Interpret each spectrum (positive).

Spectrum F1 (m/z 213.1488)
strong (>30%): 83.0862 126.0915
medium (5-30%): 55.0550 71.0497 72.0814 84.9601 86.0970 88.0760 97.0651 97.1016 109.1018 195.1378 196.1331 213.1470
Losses from the precursor: H2O to 195.1378. Small ions: 109.1018 C8H13+, 97.1016 C7H13+, 97.0651 C6H9O+. No formula scored well. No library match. Elutes at 165 s.

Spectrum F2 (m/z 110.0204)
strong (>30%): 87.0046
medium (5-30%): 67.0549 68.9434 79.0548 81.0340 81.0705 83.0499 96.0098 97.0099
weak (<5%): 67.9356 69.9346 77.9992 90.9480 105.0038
Reads as magnesium adduct ion (MgC2H4N3O+). A better scan would help confirm this. Confidence 0.90. Elutes at 141 s.

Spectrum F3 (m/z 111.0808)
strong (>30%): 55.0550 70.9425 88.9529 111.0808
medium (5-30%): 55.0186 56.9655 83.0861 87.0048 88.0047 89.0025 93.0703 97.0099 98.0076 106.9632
Ion formula C7H11O+; adduct and structure open. Much of the strong signal is not assigned to this ion. Elutes at 162 s.

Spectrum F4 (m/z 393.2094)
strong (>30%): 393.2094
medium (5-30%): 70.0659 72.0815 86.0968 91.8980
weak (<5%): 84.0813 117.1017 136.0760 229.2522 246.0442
Small ions: 136.0760 C8H10NO+, 86.0968 C5H12N+, 84.0813 C5H10N+. Possible markers: 136.0760 (tyrosine immonium), 86.0968 (leucine or isoleucine immonium), 84.0813 (lysine or pipecolate immonium). No formula scored well. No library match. Elutes at 148 s.

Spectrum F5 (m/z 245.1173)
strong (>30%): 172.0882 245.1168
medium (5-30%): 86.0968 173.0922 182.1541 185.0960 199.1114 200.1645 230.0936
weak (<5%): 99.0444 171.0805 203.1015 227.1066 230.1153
Likely formula C15H16O3 ([M+H]+, ion C15H17O3+). Confidence 0.88. Elutes at 169 s.
Annotated peaks: m/z 172.0882 C12H12O+•; m/z 185.0960 C13H13O+ (loss of C2H4O2); m/z 199.1114 C14H15O+ (loss of CH2O2); m/z 245.1168 C15H17O3+ (precursor)

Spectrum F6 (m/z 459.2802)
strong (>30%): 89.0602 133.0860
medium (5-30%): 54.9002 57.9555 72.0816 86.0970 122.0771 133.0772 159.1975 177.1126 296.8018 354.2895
Small ions: 133.0860 C6H13O3+, 89.0602 C4H9O2+. Possible markers: 133.0860 (polyethylene glycol unit), 89.0602 (polyethylene glycol unit). No formula scored well. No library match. Elutes at 166 s.

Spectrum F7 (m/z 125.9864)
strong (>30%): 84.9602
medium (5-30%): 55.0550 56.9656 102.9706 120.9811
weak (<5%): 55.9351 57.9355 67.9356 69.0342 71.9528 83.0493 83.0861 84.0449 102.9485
Reads as calcium adduct ion (CaC3H4NO2+). Confidence 0.65. Elutes at 159 s.

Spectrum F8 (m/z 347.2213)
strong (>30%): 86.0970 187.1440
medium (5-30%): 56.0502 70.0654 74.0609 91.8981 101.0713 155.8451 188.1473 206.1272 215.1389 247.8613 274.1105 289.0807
Small ions: 101.0713 C4H9N2O+, 86.0970 C5H12N+, 70.0654 C4H8N+. Possible markers: 86.0970 (leucine or isoleucine immonium). No formula scored well. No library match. Elutes at 154 s.

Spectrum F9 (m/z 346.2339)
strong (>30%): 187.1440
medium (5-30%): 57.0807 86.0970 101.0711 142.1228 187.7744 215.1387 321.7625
Tentatively Thr-Ile-Leu, CCC(C)C(NC(=O)C(N)C(C)O)C(=O)NC(CC(C)C)C(=O)O or a related isomer (C16H31N3O5, [M+H]+). Confidence 0.51. Elutes at 155 s.
Candidates for C16H31N3O5 [M+H]+, with the chance of each: 0.09 Thr-Ile-Leu, CCC(C)C(NC(=O)C(N)C(C)O)C(=O)NC(CC(C)C)C(=O)O; 0.05 Thr-Ile-Ile, CCC(C)C(NC(=O)C(NC(=O)C(N)C(C)O)C(C)CC)C(=O)O; 0.05 Thr-Leu-Leu, CC(C)CC(NC(=O)C(CC(C)C)NC(=O)C(N)C(C)O)C(=O)O; 0.04 Thr-Leu-Ile, CCC(C)C(NC(=O)C(CC(C)C)NC(=O)C(N)C(C)O)C(=O)O; 0.77 not listed
Annotated peaks: m/z 86.0970 C5H12N+; m/z 101.0711 C4H9N2O+; m/z 142.1228 C8H16NO+; m/z 187.1440 C9H19N2O2+ (loss of C7H13NO3); m/z 215.1387 C10H19N2O3+ (loss of C6H13NO2)

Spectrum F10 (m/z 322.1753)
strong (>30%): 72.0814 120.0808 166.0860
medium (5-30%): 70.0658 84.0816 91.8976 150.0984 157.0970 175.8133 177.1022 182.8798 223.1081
[M+H]+ of C16H23N3O4; probably Val-Gly-Phe, CC(C)C(N)C(=O)NCC(=O)NC(Cc1ccccc1)C(=O)O or a near isomer. Confidence 0.71. Elutes at 147 s.
Candidates for C16H23N3O4 [M+H]+, with the chance of each: 0.71 Val-Gly-Phe, CC(C)C(N)C(=O)NCC(=O)NC(Cc1ccccc1)C(=O)O; 0.29 not listed
Annotated peaks: m/z 70.0658 C4H8N+; m/z 72.0814 C4H10N+; m/z 84.0816 C5H10N+; m/z 120.0808 C8H10N+; m/z 157.0970 C7H13N2O2+ (loss of C9H11NO2); m/z 166.0860 C9H12NO2+ (loss of C7H12N2O2); m/z 177.1022 C10H13N2O+ (loss of C6H11NO3); m/z 223.1081 C11H15N2O3+ (loss of C5H9NO)

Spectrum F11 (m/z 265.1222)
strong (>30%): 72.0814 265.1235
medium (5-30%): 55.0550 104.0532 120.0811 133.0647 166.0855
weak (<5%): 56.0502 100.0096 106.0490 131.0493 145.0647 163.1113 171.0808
Ion formula C18H17O2+; adduct and structure open. A better scan would help confirm this. Much of the strong signal is not assigned to this ion. Elutes at 167 s.

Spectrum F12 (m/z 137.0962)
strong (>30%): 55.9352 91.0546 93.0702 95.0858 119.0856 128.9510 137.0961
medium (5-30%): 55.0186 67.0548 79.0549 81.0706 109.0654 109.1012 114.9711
Ion formula C9H13O+; adduct and structure open. Confidence 1.00. Elutes at 164 s.
Annotated peaks: m/z 55.0186 C3H3O+ (loss of C6H10); m/z 67.0548 C5H7+ (loss of C4H6O); m/z 79.0549 C6H7+ (loss of C3H6O); m/z 81.0706 C6H9+ (loss of C3H4O); m/z 91.0546 C7H7+ (loss of C2H6O); m/z 93.0702 C7H9+ (loss of C2H4O); m/z 95.0858 C7H11+ (loss of C2H2O); m/z 109.0654 C7H9O+ (loss of C2H4); m/z 109.1012 C8H13+ (loss of CO); m/z 119.0856 C9H11+ (loss of H2O); m/z 137.0961 C9H13O+ (precursor)

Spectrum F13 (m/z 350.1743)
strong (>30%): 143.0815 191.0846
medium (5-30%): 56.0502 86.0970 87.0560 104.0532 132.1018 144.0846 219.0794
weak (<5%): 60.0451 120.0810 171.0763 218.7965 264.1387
Likely formula C14H27N3O5S ([M+H]+, ion C14H28N3O5S+). Confidence 0.98. Elutes at 140 s.
Candidates for C14H27N3O5S [M+H]+, with the chance of each: 0.20 Ser-Met-Leu, CSCCC(NC(=O)C(N)CO)C(=O)NC(CC(C)C)C(=O)O; 0.10 Ser-Met-Ile, CCC(C)C(NC(=O)C(CCSC)NC(=O)C(N)CO)C(=O)O; 0.70 not listed
Annotated peaks: m/z 56.0502 C3H6N+; m/z 60.0451 C2H6NO+; m/z 86.0970 C5H12N+; m/z 87.0560 C3H7N2O+; m/z 104.0532 C4H10NS+; m/z 132.1018 C6H14NO2+; m/z 143.0815 C6H11N2O2+; m/z 171.0763 C7H11N2O3+ (loss of C7H17NO2S); m/z 191.0846 C7H15N2O2S+ (loss of C7H13NO3); m/z 219.0794 C8H15N2O3S+ (loss of C6H13NO2)

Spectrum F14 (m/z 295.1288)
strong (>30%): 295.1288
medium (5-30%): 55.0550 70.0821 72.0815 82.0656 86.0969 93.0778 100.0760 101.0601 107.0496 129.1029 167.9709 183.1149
Best ion formula, uncertain: C14H19N2O5+. Confidence 0.69. Elutes at 141 s.
Annotated peaks: m/z 55.0550 C4H7+; m/z 72.0815 C4H10N+; m/z 82.0656 C5H8N+; m/z 86.0969 C5H12N+; m/z 100.0760 C5H10NO+ (loss of C9H9NO4); m/z 101.0601 C5H9O2+ (loss of C9H10N2O3); m/z 107.0496 C7H7O+ (loss of C7H12N2O4); m/z 129.1029 C6H13N2O+ (loss of C8H6O4); m/z 295.1288 C14H19N2O5+ (precursor)

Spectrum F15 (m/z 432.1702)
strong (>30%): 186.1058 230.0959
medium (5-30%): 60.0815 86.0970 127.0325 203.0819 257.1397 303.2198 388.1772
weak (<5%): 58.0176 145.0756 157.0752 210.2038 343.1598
Small ions: 86.0970 C5H12N+. No formula scored well. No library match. Elutes at 151 s.

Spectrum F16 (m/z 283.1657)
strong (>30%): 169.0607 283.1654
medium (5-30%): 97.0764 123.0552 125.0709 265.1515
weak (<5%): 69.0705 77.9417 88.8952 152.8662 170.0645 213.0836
Tentative formulas, best first: C14H23N2O4+, score 0.67. Top candidate: [M+H]+ of C14H22N2O4. If C14H23N2O4+: assigned ions: 169.0607 C7H9N2O3+, 125.0709 C6H9N2O+, 123.0552 C6H7N2O+, 97.0764 C5H9N2+. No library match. Elutes at 166 s.

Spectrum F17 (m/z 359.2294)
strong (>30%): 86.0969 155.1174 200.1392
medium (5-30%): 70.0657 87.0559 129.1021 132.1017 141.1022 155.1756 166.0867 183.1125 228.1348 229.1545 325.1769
Tentatively Asn-Leu-Ile, CCC(C)C(NC(=O)C(CC(C)C)NC(=O)C(N)CC(N)=O)C(=O)O or a related isomer (C16H30N4O5, [M+H]+). Class: Polypeptides. Confidence 0.52. Elutes at 156 s.
Annotated peaks: m/z 70.0657 C4H8N+; m/z 86.0969 C5H12N+; m/z 87.0559 C3H7N2O+; m/z 129.1021 C6H13N2O+; m/z 132.1017 C6H14NO2+; m/z 141.1022 C7H13N2O+; m/z 155.1174 C8H15N2O+; m/z 166.0867 C9H12NO2+ (loss of C7H19N3O3); m/z 183.1125 C9H15N2O2+ (loss of C7H16N2O3); m/z 200.1392 C9H18N3O2+ (loss of C7H13NO3); m/z 228.1348 C10H18N3O3+ (loss of C6H13NO2); m/z 229.1545 C11H21N2O3+ (loss of C5H10N2O2)

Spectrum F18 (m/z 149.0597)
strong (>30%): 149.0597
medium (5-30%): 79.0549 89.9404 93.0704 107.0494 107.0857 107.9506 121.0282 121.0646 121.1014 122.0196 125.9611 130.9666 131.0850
Ion formula C9H9O2+; adduct and structure open. Possibly formed in the source. Elutes at 154 s.

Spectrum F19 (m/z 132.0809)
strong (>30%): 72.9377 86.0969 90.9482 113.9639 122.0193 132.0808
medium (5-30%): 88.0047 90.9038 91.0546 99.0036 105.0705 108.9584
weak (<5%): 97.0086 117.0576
Best ion formula, uncertain: C9H10N+. Much of the strong signal is not assigned to this ion. Elutes at 159 s.

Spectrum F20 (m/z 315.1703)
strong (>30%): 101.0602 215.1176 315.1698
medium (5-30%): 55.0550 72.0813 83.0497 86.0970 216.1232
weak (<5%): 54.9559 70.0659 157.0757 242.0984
Best ion formula, uncertain: C18H23N2O3+. Confidence 0.70. Elutes at 143 s.
Annotated peaks: m/z 55.0550 C4H7+; m/z 70.0659 C4H8N+; m/z 72.0813 C4H10N+; m/z 83.0497 C5H7O+; m/z 86.0970 C5H12N+; m/z 101.0602 C5H9O2+; m/z 157.0757 C10H9N2+ (loss of C8H14O3); m/z 215.1176 C13H15N2O+ (loss of C5H8O2); m/z 315.1698 C18H23N2O3+ (precursor)

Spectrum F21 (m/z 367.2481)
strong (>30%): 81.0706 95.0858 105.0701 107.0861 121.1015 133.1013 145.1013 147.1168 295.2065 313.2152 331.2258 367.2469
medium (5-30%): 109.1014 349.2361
Small ions: 147.1168 C11H15+, 145.1013 C11H13+, 133.1013 C10H13+, 121.1015 C9H13+, 109.1014 C8H13+, 107.0861 C8H11+, 105.0701 C8H9+, 95.0858 C7H11+. No formula scored well. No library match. Elutes at 168 s.

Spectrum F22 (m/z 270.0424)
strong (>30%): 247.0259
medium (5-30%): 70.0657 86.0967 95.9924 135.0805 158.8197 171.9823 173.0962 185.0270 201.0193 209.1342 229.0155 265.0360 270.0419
Small ions: 135.0805 C9H11O+. No formula scored well. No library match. Elutes at 162 s.

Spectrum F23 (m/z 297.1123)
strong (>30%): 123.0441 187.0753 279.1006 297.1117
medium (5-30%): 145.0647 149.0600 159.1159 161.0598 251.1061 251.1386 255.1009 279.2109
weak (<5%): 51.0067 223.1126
Likely formula C18H16O4 ([M+H]+, ion C18H17O4+). Confidence 0.89. Elutes at 160 s.
Candidates, with the chance of each: 0.30 Oc1cc(O)cc(C=CC=CC=Cc2cc(O)cc(O)c2)c1 as [M+H]+; 0.04 4'-Hydroxyenterolactone, O=C1OCC(Cc2ccc(O)c(O)c2)C1Cc1cccc(O)c1 as [M+H-H2O]+; 0.66 not listed
Annotated peaks: m/z 123.0441 C7H7O2+ (loss of C11H10O2); m/z 145.0647 C10H9O+ (loss of C8H8O3); m/z 149.0600 C9H9O2+ (loss of C9H8O2); m/z 161.0598 C10H9O2+ (loss of C8H8O2); m/z 187.0753 C12H11O2+ (loss of C6H6O2); m/z 223.1126 C16H15O+ (loss of C2H2O3); m/z 251.1061 C17H15O2+ (loss of CH2O2); m/z 255.1009 C16H15O3+ (loss of C2H2O); m/z 297.1117 C18H17O4+ (precursor)

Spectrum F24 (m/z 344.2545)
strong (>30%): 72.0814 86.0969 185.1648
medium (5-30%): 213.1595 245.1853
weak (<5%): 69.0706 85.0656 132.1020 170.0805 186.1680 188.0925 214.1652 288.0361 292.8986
Tentatively Val-Leu-Ile, CCC(C)C(NC(=O)C(CC(C)C)NC(=O)C(N)C(C)C)C(=O)O or a related isomer (C17H33N3O4, [M+H]+). Class: Polypeptides. Confidence 0.52. Elutes at 167 s.
Candidates for C17H33N3O4 [M+H]+, with the chance of each: 0.06 Val-Ile-Ile, CCC(C)C(NC(=O)C(NC(=O)C(N)C(C)C)C(C)CC)C(=O)O; 0.04 Val-Ile-Leu, CCC(C)C(NC(=O)C(N)C(C)C)C(=O)NC(CC(C)C)C(=O)O; 0.03 Val-Leu-Ile, CCC(C)C(NC(=O)C(CC(C)C)NC(=O)C(N)C(C)C)C(=O)O; 0.87 not listed
Annotated peaks: m/z 72.0814 C4H10N+; m/z 86.0969 C5H12N+; m/z 185.1648 C10H21N2O+ (loss of C7H13NO3); m/z 213.1595 C11H21N2O2+ (loss of C6H13NO2); m/z 245.1853 C12H25N2O3+ (loss of C5H9NO)

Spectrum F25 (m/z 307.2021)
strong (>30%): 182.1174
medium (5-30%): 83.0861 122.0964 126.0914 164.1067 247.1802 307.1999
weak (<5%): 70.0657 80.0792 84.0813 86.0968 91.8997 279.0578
Best ion formula, uncertain: C17H27N2O3+. Confidence 0.51. Elutes at 151 s.
Annotated peaks: m/z 70.0657 C4H8N+; m/z 83.0861 C6H11+; m/z 84.0813 C5H10N+; m/z 86.0968 C5H12N+; m/z 122.0964 C8H12N+ (loss of C9H15NO3); m/z 126.0914 C7H12NO+ (loss of C10H15NO2); m/z 164.1067 C10H14NO+ (loss of C7H13NO2); m/z 182.1174 C10H16NO2+ (loss of C7H11NO); m/z 247.1802 C15H23N2O+ (loss of C2H4O2); m/z 307.1999 C17H27N2O3+ (precursor)

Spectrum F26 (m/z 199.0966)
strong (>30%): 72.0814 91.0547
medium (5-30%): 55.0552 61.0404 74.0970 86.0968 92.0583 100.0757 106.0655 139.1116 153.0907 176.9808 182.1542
Small ions: 139.1116 C9H15O+, 106.0655 C7H8N+, 91.0547 C7H7+. Possible markers: 91.0547 (benzyl or tropylium). No formula scored well. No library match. Elutes at 169 s.

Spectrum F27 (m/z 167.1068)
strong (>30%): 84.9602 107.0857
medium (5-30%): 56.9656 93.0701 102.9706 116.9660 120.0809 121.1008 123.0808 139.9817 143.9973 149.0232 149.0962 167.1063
Losses from the precursor: H2O to 149.0962, C2H4O2 to 107.0857. Small ions: 149.0962 C10H13O+, 123.0808 C8H11O+, 121.1008 C9H13+, 120.0809 C8H10N+, 107.0857 C8H11+, 93.0701 C7H9+. No formula scored well. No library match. Elutes at 140 s.

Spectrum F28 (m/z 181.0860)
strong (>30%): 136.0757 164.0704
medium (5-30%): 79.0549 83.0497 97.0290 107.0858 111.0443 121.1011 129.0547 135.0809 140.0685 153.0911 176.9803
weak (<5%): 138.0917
Best ion formula, uncertain: C10H13O3+. Much of the strong signal is not assigned to this ion. Elutes at 168 s.

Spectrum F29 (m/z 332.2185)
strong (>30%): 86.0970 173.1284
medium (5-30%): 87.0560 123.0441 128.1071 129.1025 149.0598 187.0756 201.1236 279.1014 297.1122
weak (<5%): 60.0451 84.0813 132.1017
Tentatively Ser-Ile-Ile, CCC(C)C(NC(=O)C(NC(=O)C(N)CO)C(C)CC)C(=O)O or a related isomer (C15H29N3O5, [M+H]+). Class: Carboxylic acids and derivatives. Confidence 0.51. Elutes at 158 s.
Candidates for C15H29N3O5 [M+H]+, with the chance of each: 0.09 Ser-Ile-Ile, CCC(C)C(NC(=O)C(NC(=O)C(N)CO)C(C)CC)C(=O)O; 0.04 Ser-Leu-Leu, CC(C)CC(NC(=O)C(CC(C)C)NC(=O)C(N)CO)C(=O)O; 0.03 Ser-Ile-Leu, CCC(C)C(NC(=O)C(N)CO)C(=O)NC(CC(C)C)C(=O)O; 0.84 not listed
Annotated peaks: m/z 60.0451 C2H6NO+; m/z 84.0813 C5H10N+; m/z 86.0970 C5H12N+; m/z 87.0560 C3H7N2O+; m/z 123.0441 C7H7O2+; m/z 128.1071 C7H14NO+; m/z 129.1025 C6H13N2O+; m/z 132.1017 C6H14NO2+; m/z 149.0598 C9H9O2+ (loss of C6H21N3O3); m/z 173.1284 C8H17N2O2+ (loss of C7H13NO3); m/z 201.1236 C9H17N2O3+ (loss of C6H13NO2)

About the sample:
Organism: Rattus norvegicus
Instrument: Q Exactive
Method: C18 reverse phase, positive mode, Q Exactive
Extract: methanol-water methanol-water (1:1)
Material: feces
Time: time point 3
Sleep: ad libitum
Latitude and longitude as deposited: 42.06 N, 87.67 W
Strain: Sprague Dawley
Treatment: prebiotic diet (GOS and polydextrose)
Project: ONR Primary - Stool and Plasma
MassIVE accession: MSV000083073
